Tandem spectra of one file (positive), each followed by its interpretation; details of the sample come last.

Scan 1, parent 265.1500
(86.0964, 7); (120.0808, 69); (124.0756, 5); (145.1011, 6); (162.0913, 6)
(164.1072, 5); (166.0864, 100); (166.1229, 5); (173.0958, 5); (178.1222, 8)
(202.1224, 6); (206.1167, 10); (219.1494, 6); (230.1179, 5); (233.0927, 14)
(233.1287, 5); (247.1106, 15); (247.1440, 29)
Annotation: Low-mass fragments fit 120.0808 C8H10N+, 86.0964 C5H12N+. Commonly read as 120.0808 (phenylalanine immonium), though other structures fit. Eluted at 3.3 min.

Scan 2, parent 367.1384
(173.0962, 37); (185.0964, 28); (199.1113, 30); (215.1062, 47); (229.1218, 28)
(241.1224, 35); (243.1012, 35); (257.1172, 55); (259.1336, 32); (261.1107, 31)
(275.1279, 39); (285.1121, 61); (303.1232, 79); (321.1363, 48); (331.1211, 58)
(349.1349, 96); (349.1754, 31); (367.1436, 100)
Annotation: Likely formula C18H22O8 ([M+H]+, ion C18H23O8+). Eluted at 3.6 min.
Fragment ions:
  m/z 173.0962 C12H13O+ loss of C6H10O7
  m/z 185.0964 C13H13O+ loss of C5H10O7
  m/z 199.1113 C14H15O+ loss of C4H8O7
  m/z 215.1062 C14H15O2+ loss of C4H8O6
  m/z 229.1218 C15H17O2+ loss of C3H6O6
  m/z 241.1224 C16H17O2+ loss of C2H6O6
  m/z 243.1012 C15H15O3+ loss of C3H8O5
  m/z 257.1172 C16H17O3+ loss of C2H6O5
  m/z 259.1336 C16H19O3+ loss of C2H4O5
  m/z 275.1279 C16H19O4+ loss of C2H4O4
  m/z 285.1121 C17H17O4+ loss of CH6O4
  m/z 303.1232 C17H19O5+ loss of CH2O2 + H2O

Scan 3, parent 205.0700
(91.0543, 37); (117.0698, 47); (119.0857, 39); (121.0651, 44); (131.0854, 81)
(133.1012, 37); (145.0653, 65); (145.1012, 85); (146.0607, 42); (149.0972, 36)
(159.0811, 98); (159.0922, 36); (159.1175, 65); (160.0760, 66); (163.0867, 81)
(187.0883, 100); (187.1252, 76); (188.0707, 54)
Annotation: Low-mass fragments fit 131.0854 C10H11+, 121.0651 C8H9O+, 119.0857 C9H11+, 117.0698 C9H9+, 91.0543 C7H7+. Commonly read as 91.0543 (benzyl or tropylium), though other structures fit. Eluted at 3.4 min.

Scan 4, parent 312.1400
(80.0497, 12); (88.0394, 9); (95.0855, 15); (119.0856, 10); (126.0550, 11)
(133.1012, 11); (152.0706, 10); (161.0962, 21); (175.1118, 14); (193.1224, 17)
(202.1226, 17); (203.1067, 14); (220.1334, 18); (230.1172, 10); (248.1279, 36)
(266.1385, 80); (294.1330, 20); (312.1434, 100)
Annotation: Low-mass fragments fit 126.0550 C6H8NO2+, 119.0856 C9H11+, 95.0855 C7H11+, 88.0394 C3H6NO2+, 80.0497 C5H6N+. Eluted at 3.7 min.

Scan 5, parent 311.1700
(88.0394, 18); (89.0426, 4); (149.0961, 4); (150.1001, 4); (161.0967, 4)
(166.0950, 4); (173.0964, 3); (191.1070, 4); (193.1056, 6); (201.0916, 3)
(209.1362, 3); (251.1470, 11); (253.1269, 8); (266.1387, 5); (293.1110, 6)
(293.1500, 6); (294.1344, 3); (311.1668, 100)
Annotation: Low-mass fragments fit 88.0394 C3H6NO2+. Eluted at 3.3 min.

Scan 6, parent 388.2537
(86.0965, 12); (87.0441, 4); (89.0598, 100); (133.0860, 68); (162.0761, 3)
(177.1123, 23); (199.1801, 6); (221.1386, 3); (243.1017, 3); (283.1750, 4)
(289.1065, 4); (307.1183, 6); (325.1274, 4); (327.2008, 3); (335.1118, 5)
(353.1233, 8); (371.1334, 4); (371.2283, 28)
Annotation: Likely Octaethylene glycol, OCCOCCOCCOCCOCCOCCOCCOCCO (C16H34O9, [M+NH4]+). Likely class: Organooxygen compounds. Eluted at 3.6 min.
Fragment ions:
  m/z 89.0598 C4H9O2+
  m/z 177.1123 C8H17O4+
  m/z 371.2283 C16H35O9+ loss of NH3
Structure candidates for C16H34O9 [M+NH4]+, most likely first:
  Octaethylene glycol, OCCOCCOCCOCCOCCOCCOCCOCCO, p=0.88
  other, p=0.12

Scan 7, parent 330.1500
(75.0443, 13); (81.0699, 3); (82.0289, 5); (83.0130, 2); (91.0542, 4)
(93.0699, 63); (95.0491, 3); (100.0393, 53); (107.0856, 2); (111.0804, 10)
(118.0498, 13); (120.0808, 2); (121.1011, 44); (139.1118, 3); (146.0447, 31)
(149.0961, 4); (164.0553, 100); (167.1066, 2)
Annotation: Low-mass fragments fit 146.0447 C5H8NO4+, 121.1011 C9H13+, 118.0498 C4H8NO3+, 111.0804 C7H11O+, 100.0393 C4H6NO2+, 93.0699 C7H9+, 82.0289 C4H4NO+, 75.0443 C3H7O2+. Eluted at 3.3 min.

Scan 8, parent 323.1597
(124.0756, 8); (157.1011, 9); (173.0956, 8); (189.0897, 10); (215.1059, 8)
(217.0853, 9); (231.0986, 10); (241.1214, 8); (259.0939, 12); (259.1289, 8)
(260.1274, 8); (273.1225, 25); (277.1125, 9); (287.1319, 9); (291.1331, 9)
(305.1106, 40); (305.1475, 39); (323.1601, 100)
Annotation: Ion formula probably C16H23N2O5+. Eluted at 3.5 min.
Fragment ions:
  m/z 124.0756 C7H10NO+ loss of C9H13NO4
  m/z 157.1011 C12H13+ loss of C4H10N2O5
  m/z 173.0956 C12H13O+ loss of C4H10N2O4
  m/z 215.1059 C14H15O2+ loss of C2H8N2O3
  m/z 217.0853 C13H13O3+ loss of C3H10N2O2
  m/z 231.0986 C9H15N2O5+ loss of C7H8
  m/z 259.1289 C11H19N2O5+ loss of C5H4
  m/z 260.1274 C15H18NO3+ loss of CH5NO2
  m/z 273.1225 C15H17N2O3+ loss of CH6O2
  m/z 291.1331 C15H19N2O4+ loss of CH4O
  m/z 323.1601 C16H23N2O5+ precursor

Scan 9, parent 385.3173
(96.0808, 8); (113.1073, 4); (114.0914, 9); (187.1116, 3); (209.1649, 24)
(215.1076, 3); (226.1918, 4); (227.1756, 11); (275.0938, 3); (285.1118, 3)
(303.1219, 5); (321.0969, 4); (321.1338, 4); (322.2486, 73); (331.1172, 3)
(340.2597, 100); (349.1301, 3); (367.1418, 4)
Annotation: Losses from the precursor: C2H7N to 340.2597. Low-mass fragments fit 114.0914 C6H12NO+, 96.0808 C6H10N+. Formula candidates: C20H41N4O3+ (score 0.43, explains 66%). Eluted at 3.6 min.

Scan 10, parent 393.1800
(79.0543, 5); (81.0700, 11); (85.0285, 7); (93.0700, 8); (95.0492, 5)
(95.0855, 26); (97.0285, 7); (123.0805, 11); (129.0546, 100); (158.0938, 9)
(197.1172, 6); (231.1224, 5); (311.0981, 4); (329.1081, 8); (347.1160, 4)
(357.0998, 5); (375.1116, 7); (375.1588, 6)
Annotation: Low-mass fragments fit 129.0546 C6H9O3+, 123.0805 C8H11O+, 97.0285 C5H5O2+, 95.0855 C7H11+, 93.0700 C7H9+, 85.0285 C4H5O2+, 81.0700 C6H9+, 79.0543 C6H7+. Formula candidates: C23H25N2O4+ (score 0.28, explains 73%). Eluted at 3.5 min.

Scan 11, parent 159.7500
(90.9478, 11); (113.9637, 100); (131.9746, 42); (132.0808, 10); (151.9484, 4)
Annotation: Reads as inorganic or metal-containing ion. Eluted at 3.3 min.

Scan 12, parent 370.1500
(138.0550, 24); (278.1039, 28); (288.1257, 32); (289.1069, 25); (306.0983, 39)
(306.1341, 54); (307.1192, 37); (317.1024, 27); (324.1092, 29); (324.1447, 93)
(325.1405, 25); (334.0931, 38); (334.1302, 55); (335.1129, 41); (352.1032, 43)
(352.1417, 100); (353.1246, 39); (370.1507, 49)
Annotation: Losses from the precursor: H2O + NH3 to 335.1129, 2 H2O to 334.1302, CH2O2 to 324.1447, CH2O2 + H2O to 306.1341. Low-mass fragments fit 138.0550 C7H8NO2+. Eluted at 3.4 min.

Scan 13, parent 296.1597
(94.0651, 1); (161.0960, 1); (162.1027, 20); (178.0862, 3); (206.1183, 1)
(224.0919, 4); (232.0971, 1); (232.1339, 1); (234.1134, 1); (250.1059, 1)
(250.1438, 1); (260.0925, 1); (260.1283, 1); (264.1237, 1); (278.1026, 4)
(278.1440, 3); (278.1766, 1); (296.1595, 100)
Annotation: Ion formula probably C14H22N3O4+. Another ion of the same compound would help confirm this. Eluted at 3.5 min.
Fragment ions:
  m/z 94.0651 C6H8N+
  m/z 161.0960 C11H13O+ loss of C3H9N3O3
  m/z 162.1027 C9H12N3+ loss of C5H10O4
  m/z 178.0862 C10H12NO2+ loss of C4H10N2O2
  m/z 206.1183 C12H16NO2+ loss of C2H6N2O2
  m/z 224.0919 C11H14NO4+ loss of C3H8N2
  m/z 232.0971 C13H14NO3+ loss of CH8N2O
  m/z 234.1134 C13H16NO3+ loss of CH6N2O
  m/z 296.1595 C14H22N3O4+ precursor

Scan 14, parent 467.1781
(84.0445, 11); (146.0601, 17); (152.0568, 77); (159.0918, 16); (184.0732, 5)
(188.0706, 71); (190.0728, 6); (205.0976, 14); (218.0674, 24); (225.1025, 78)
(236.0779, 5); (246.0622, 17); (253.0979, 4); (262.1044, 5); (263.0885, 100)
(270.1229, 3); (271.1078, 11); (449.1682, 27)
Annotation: Likely formula C21H22N8O5 ([M+H]+, ion C21H23N8O5+). Likely class: Carboxylic acids and derivatives. Eluted at 3.7 min.
Fragment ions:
  m/z 84.0445 C4H6NO+
  m/z 146.0601 C9H8NO+
  m/z 152.0568 C5H6N5O+
  m/z 159.0918 C10H11N2+
  m/z 188.0706 C11H10NO2+
  m/z 205.0976 C11H13N2O2+
  m/z 218.0674 C9H8N5O2+
  m/z 225.1025 C14H13N2O+
  m/z 236.0779 C9H10N5O3+
  m/z 246.0622 C10H8N5O3+
  m/z 253.0979 C15H13N2O2+
  m/z 262.1044 C10H12N7O2+
  m/z 263.0885 C10H11N6O3+
  m/z 271.1078 C15H15N2O3+ loss of C6H8N6O2
  m/z 449.1682 C21H21N8O4+ loss of H2O

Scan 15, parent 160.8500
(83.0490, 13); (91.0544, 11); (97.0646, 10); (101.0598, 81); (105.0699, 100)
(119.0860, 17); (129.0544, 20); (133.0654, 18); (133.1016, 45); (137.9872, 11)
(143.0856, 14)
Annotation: Unassigned. Eluted at 3.4 min.

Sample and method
Source given for the study: environmental samples
MS platform: Q Exactive
Run details: latitude and longitude as deposited: 34.85 N, 121.56 W; material: seawater dissolved organic matter; method: C18 reverse phase, positive ESI, Q Exactive; extract: PPL solid-phase extraction, methanol elution
Study: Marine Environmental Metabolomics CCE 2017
